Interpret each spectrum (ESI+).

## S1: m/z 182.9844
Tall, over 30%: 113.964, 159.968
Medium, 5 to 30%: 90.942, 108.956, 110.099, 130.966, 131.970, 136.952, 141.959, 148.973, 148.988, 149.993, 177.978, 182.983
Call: Likely inorganic or metal-containing ion. Confidence 0.80. RT 668 s.

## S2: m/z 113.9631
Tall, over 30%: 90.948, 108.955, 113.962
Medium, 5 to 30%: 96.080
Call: Probably not a sample metabolite as such: iron adduct ion, FeC2H4NO+. This scan alone may not settle the call. Confidence 0.94. RT 670 s.

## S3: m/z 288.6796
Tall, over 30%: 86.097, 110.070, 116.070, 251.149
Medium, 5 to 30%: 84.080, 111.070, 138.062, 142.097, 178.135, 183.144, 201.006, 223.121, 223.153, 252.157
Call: Low-mass fragments fit 86.097 C5H12N+, 84.080 C5H10N+. RT 671 s.

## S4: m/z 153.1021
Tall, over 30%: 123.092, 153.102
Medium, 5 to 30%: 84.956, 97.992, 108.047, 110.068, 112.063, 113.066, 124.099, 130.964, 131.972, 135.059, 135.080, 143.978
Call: Ion formula probably C8H13N2O+. This scan alone may not settle the call. RT 671 s.

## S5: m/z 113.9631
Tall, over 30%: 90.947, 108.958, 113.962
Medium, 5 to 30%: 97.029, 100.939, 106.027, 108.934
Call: Probably not a sample metabolite as such: iron adduct ion, FeC2H4NO+. This scan alone may not settle the call. Confidence 0.95. RT 672 s.

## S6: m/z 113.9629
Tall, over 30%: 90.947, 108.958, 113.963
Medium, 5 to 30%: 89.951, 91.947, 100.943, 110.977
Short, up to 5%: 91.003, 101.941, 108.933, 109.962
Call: Probably not a sample metabolite as such: iron adduct ion, FeC2H4NO+. This scan alone may not settle the call. Confidence 0.90. RT 673 s.

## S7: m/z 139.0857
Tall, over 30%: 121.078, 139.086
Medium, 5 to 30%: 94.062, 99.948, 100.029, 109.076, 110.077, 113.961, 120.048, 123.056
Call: Ion formula C7H11N2O+; adduct and structure open. This scan alone may not settle the call. RT 676 s.

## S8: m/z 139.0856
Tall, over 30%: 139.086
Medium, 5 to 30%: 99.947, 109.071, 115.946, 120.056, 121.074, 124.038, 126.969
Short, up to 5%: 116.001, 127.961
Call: Ion formula C7H11N2O+; adduct and structure open. This scan alone may not settle the call. RT 680 s.

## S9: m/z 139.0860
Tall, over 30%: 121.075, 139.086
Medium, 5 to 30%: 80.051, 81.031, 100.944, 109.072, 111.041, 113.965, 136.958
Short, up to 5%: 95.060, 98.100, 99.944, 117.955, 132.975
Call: Ion formula probably C7H11N2O+. RT 682 s.

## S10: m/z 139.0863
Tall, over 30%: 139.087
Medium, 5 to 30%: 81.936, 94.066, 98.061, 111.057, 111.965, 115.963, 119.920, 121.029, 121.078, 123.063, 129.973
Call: Ion formula probably C7H11N2O+. This scan alone may not settle the call. RT 683 s.

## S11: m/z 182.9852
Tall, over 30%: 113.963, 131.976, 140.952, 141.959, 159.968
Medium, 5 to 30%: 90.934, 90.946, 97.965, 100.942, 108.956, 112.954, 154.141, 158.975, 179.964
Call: Likely inorganic or metal-containing ion. This scan alone may not settle the call. Confidence 0.78. RT 685 s.

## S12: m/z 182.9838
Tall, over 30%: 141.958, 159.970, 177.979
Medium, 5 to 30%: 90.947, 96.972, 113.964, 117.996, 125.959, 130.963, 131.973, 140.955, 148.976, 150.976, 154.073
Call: Likely inorganic or metal-containing ion. This scan alone may not settle the call. Confidence 0.78. RT 687 s.

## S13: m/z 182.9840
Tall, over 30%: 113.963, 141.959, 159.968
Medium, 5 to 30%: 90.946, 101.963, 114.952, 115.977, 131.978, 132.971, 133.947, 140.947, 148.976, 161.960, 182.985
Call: Likely inorganic or metal-containing ion. This scan alone may not settle the call. Confidence 0.78. RT 689 s.

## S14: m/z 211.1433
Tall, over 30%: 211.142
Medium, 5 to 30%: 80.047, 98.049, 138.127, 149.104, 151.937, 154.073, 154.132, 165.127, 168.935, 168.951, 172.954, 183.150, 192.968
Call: Ion formula C11H19N2O2+; adduct and structure open. This scan alone may not settle the call. RT 691 s.

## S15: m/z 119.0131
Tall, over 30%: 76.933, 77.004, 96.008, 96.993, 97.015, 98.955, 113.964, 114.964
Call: Likely inorganic or metal-containing ion. This scan alone may not settle the call. Confidence 0.73. RT 691 s.

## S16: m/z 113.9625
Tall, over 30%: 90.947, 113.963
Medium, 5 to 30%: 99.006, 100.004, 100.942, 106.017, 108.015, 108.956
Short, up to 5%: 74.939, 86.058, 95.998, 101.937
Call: Likely inorganic or metal-containing ion. Confidence 0.80. RT 692 s.

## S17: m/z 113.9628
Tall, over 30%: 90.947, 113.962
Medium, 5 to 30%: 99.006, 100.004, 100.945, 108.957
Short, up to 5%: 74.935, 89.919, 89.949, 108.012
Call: Probably not a sample metabolite as such: iron adduct ion, FeC2H4NO+. This scan alone may not settle the call. Confidence 0.93. RT 693 s.

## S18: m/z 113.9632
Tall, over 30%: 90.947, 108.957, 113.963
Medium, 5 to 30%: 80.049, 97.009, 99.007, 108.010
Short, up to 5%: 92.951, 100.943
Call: Likely inorganic or metal-containing ion. Confidence 0.80. RT 695 s.

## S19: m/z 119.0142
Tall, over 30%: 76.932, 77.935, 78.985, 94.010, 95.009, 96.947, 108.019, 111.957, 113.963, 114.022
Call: Likely inorganic or metal-containing ion. This scan alone may not settle the call. Confidence 0.77. RT 696 s.

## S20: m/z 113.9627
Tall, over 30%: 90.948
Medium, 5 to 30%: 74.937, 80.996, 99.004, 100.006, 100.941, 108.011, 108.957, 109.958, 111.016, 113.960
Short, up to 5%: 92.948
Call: Likely inorganic or metal-containing ion. Confidence 0.80. RT 697 s.

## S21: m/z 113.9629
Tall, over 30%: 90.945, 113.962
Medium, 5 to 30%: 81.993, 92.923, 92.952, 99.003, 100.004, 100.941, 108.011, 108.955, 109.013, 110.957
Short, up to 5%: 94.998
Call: Likely inorganic or metal-containing ion. Confidence 0.80. RT 698 s.

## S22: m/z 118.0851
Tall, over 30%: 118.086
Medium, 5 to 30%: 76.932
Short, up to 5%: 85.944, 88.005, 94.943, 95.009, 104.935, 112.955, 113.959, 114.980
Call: Ion formula C5H12NO2+; adduct and structure open. This scan alone may not settle the call. RT 701 s.

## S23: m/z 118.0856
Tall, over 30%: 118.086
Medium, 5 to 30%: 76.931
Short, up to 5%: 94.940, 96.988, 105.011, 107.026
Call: Ion formula probably C5H12NO2+. RT 702 s.

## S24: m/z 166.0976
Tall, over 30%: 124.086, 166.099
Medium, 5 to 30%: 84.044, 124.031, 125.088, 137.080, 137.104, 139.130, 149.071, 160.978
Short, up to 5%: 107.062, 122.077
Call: Likely formula C8H11N3O ([M+H]+, ion C8H12N3O+). Confidence 0.87. RT 712 s.
Candidates for C8H11N3O [M+H]+, with the chance of each: CC(=O)Nc1nc(N)ccc1C (in silico) 0.07; CC(=O)Nc1ccc(C)c(N)n1 (in silico) 0.05; CC(=O)Nc1cc(C)cc(N)n1 (in silico) 0.04; not listed 0.84
Assigned peaks: 166.099: C8H12N3O+ precursor; 149.071: C8H9N2O+ loss of NH3; 124.086: C6H10N3+ loss of C2H2O; 107.062: C6H7N2+ loss of C2H5NO; 84.044: C4H6NO+ loss of C4H6N2

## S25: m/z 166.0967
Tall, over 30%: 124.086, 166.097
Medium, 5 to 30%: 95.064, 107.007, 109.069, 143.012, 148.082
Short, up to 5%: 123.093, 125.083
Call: Likely formula C8H11N3O ([M+H]+, ion C8H12N3O+). This scan alone may not settle the call. Confidence 0.87. RT 713 s.
Assigned peaks: 166.097: C8H12N3O+ precursor; 124.086: C6H10N3+ loss of C2H2O; 123.093: C7H11N2+ loss of HNCO

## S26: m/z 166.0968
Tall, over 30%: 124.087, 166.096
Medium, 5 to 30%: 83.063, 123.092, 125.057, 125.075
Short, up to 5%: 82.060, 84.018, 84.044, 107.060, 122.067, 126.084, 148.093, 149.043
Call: Likely formula C8H11N3O ([M+H]+, ion C8H12N3O+). Confidence 0.86. RT 714 s.
Candidates for C8H11N3O [M+H]+, with the chance of each: CC(=O)Nc1ccc(C)c(N)n1 (in silico) 0.08; CC(=O)Nc1cc(C)cc(N)n1 (in silico) 0.04; CC(=O)Nc1nc(N)ccc1C (in silico) 0.03; not listed 0.85
Assigned peaks: 166.096: C8H12N3O+ precursor; 124.087: C6H10N3+ loss of C2H2O; 123.092: C7H11N2+ loss of HNCO; 107.060: C6H7N2+ loss of C2H5NO; 84.044: C4H6NO+ loss of C4H6N2

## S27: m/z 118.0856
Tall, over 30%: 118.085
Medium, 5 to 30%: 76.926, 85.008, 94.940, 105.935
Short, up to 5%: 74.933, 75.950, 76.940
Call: Ion formula C5H12NO2+; adduct and structure open. This scan alone may not settle the call. RT 736 s.

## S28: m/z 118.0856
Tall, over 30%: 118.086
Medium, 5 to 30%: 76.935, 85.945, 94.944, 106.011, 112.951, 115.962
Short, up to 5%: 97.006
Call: Ion formula C5H12NO2+; adduct and structure open. This scan alone may not settle the call. RT 737 s.

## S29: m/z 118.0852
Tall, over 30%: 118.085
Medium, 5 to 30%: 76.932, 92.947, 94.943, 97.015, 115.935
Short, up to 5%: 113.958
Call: Ion formula C5H12NO2+; adduct and structure open. This scan alone may not settle the call. RT 738 s.

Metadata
Study organism: Escherichia coli
Instrument: maXis 4G
This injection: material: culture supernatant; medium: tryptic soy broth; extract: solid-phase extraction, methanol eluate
Dataset: AMG Bloom Attack
MassIVE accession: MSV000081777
